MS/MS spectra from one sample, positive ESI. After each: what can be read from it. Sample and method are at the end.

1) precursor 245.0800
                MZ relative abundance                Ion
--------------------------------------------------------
            57.070                 19
            59.049                 26           C3H7O+
            62.060                 25
            71.086                 19
            84.960                 21
           129.115                 20
           175.039                118 C10H7O3+ (loss of C4H6O)
           176.971                 66
           180.984                102
           185.059                 28 C12H9O2+ (loss of C2H4O2)
           187.039                 47 C11H7O3+ (loss of C3H6O)
           189.056                 29
           199.077                 19
           203.070                200 C12H11O3+ (loss of C2H2O)
           217.086                 26 C13H13O3+ (loss of CO)
           222.902                 18
           225.948                 18
           227.069                 20
           245.081                999        precursor
Result: Likely Khellactone, CC1(C)Oc2ccc3ccc(=O)oc3c2C(O)C1O or a close isomer (C14H14O5, [M+H-H2O]+). Class: Coumarins and derivatives. Eluted at 493 s.
Chance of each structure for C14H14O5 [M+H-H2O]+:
Khellactone, CC1(C)Oc2ccc3ccc(=O)oc3c2C(O)C1O, p=0.30
CC1(C)Oc2c(ccc3ccc(=O)oc23)C(O)C1O, p=0.05
CC1(C)Oc2ccc3c(=O)ccoc3c2C(O)C1O, p=0.04
not listed, p=0.61

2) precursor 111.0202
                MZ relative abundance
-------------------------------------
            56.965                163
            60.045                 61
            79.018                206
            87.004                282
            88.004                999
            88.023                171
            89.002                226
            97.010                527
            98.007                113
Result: Formula: undetermined. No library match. Eluted at 493 s.

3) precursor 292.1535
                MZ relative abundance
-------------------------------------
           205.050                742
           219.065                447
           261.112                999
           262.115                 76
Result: Mass differences fit CH5N to 261.112. Formula candidates: C16H22NO4+ (81% of fragment height). If C16H22NO4+: peaks explained: 261.112 C15H17O4+, 219.065 C12H11O4+, 205.050 C11H9O4+. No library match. Eluted at 494 s.

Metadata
Instrument: Q-Exactive plus
Preparation in this study: Standard mixtures injected at 5 or 25 uL on Q-Exactive Plus; MS1 resolution 17K or 35K; data-dependent MS2 TOP4 or TOP8.
Study design: Standard mixtures (NIH and NIST sets) were measured at several concentrations with different Q-Exactive LC-MS settings to develop the MassFuser tool. Blanks and a QC mix are included.
This injection: material: NIH standard mixture; run type: standard; method: MS1 resolution 17K, TOP8; dose: concentration level 1
Title: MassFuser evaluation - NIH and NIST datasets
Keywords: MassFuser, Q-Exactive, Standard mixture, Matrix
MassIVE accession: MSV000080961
